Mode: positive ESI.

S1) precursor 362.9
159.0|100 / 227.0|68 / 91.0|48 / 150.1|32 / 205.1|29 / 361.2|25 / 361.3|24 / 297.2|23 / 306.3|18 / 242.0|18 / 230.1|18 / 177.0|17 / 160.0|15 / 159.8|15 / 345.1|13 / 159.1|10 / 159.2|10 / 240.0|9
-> Likely inorganic or metal-containing ion. A better scan would help confirm this. Confidence 0.73. Elutes at 11.0 min.

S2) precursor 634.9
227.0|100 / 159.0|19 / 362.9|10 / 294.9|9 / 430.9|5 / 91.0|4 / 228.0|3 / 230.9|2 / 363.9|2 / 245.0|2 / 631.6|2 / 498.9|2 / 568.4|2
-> Likely inorganic or metal-containing ion. Confidence 0.80. Elutes at 12.9 min.

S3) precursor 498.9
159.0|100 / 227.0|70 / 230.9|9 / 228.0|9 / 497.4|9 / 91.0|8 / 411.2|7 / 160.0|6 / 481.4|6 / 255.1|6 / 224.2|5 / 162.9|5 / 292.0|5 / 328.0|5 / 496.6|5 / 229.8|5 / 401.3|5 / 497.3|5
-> Likely inorganic or metal-containing ion. Confidence 0.80. Elutes at 11.3 min.

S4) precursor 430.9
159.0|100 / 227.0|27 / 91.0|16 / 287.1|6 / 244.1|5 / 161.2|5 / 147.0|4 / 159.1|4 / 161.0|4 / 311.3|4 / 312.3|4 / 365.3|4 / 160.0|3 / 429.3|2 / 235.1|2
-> Likely inorganic or metal-containing ion. Confidence 0.80. Elutes at 12.7 min.

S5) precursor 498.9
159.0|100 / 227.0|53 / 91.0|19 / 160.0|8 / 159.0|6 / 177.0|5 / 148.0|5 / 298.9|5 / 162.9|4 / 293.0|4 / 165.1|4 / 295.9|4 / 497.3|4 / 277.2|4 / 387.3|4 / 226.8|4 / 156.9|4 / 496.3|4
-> Likely inorganic or metal-containing ion. Confidence 0.80. Elutes at 11.8 min.

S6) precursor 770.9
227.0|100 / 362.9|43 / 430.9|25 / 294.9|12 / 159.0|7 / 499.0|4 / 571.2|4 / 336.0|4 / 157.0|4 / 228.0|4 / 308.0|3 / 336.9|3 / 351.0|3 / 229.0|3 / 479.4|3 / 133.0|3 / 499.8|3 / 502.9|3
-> Likely salt cluster ion: C12H22O20P2Na8K+. Confidence 0.59. Elutes at 11.9 min.

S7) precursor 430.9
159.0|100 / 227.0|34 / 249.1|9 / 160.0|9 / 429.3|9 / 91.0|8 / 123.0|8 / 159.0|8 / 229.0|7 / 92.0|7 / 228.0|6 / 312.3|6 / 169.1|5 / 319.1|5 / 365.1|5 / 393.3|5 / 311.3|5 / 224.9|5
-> Likely inorganic or metal-containing ion. Confidence 0.80. Elutes at 12.2 min.

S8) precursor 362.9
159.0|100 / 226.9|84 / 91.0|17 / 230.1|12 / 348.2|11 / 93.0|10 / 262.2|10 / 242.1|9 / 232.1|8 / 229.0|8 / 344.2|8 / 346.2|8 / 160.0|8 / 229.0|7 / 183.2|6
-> Likely inorganic or metal-containing ion. Confidence 0.80. Elutes at 13.2 min.

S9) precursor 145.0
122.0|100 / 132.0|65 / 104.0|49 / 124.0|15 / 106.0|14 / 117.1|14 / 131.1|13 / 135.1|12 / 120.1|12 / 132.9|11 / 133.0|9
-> Likely inorganic or metal-containing ion. Confidence 0.80. Elutes at 11.0 min.

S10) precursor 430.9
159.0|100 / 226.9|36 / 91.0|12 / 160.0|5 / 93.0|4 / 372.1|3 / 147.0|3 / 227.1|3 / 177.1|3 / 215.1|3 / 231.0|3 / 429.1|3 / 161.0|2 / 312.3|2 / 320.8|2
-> Likely inorganic or metal-containing ion. A better scan would help confirm this. Confidence 0.66. Elutes at 13.1 min.

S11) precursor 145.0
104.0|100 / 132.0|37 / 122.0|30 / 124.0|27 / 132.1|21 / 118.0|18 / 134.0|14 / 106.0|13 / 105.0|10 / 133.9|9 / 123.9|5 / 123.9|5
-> Likely inorganic or metal-containing ion. Confidence 0.80. Elutes at 12.1 min.

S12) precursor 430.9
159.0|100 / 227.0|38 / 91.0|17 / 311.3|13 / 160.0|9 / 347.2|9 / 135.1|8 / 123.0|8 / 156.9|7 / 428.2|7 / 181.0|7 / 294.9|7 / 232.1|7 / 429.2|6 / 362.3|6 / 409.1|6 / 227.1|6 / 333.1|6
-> Likely inorganic or metal-containing ion. Confidence 0.80. Elutes at 10.5 min.

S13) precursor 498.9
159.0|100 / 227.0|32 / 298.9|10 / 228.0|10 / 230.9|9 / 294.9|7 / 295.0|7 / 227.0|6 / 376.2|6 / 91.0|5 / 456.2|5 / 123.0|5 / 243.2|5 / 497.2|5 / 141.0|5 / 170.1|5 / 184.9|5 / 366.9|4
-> Likely inorganic or metal-containing ion. A better scan would help confirm this. Confidence 0.64. Elutes at 10.2 min.

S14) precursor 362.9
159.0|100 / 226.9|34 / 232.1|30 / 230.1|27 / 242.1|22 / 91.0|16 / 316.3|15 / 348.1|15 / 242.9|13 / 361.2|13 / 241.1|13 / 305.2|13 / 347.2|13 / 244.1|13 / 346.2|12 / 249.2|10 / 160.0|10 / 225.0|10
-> Likely inorganic or metal-containing ion. A better scan would help confirm this. Confidence 0.72. Elutes at 12.6 min.

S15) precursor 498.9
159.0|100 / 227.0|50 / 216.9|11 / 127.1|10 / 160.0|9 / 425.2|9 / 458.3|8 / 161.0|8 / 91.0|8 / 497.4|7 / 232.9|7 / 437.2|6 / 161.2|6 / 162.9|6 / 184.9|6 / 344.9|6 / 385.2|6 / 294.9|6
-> Likely inorganic or metal-containing ion. A better scan would help confirm this. Confidence 0.54. Elutes at 9.7 min.

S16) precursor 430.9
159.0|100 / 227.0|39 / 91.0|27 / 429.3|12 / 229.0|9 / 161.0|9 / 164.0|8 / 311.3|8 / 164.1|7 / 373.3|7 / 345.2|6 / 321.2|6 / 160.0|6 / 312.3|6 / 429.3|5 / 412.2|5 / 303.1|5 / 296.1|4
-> Likely inorganic or metal-containing ion. Confidence 0.80. Elutes at 11.1 min.

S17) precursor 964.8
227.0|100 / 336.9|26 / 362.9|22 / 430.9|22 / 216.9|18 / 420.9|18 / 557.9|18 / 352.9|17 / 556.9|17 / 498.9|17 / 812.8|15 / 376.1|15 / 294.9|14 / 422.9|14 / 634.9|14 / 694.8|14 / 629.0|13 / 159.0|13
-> Tentative composition C62H110NO6+. Elutes at 13.0 min.

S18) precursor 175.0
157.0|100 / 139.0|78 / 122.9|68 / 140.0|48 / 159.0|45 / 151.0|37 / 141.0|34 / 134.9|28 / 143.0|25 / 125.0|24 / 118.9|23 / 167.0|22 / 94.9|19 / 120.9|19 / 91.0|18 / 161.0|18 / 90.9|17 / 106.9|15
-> Likely inorganic or metal-containing ion. Confidence 0.80. Elutes at 2.1 min.

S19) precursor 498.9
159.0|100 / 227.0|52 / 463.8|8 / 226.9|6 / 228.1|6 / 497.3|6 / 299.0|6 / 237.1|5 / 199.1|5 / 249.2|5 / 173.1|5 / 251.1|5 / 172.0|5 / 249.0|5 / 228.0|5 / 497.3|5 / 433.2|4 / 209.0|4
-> Likely inorganic or metal-containing ion. Confidence 0.80. Elutes at 10.7 min.

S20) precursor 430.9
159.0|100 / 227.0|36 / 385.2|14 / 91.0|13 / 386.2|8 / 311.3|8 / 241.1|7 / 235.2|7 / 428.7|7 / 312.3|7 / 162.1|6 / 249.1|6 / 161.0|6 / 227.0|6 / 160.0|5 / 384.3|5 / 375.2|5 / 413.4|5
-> Likely inorganic or metal-containing ion. A better scan would help confirm this. Confidence 0.78. Elutes at 11.6 min.

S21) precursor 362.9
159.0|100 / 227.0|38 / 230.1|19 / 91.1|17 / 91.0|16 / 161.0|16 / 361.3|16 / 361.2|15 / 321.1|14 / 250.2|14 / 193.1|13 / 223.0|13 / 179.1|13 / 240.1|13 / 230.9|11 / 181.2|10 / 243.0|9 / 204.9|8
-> Likely inorganic or metal-containing ion. A better scan would help confirm this. Confidence 0.78. Elutes at 11.5 min.

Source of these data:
Organism: Acropora yongei
Instrument: maXis
Study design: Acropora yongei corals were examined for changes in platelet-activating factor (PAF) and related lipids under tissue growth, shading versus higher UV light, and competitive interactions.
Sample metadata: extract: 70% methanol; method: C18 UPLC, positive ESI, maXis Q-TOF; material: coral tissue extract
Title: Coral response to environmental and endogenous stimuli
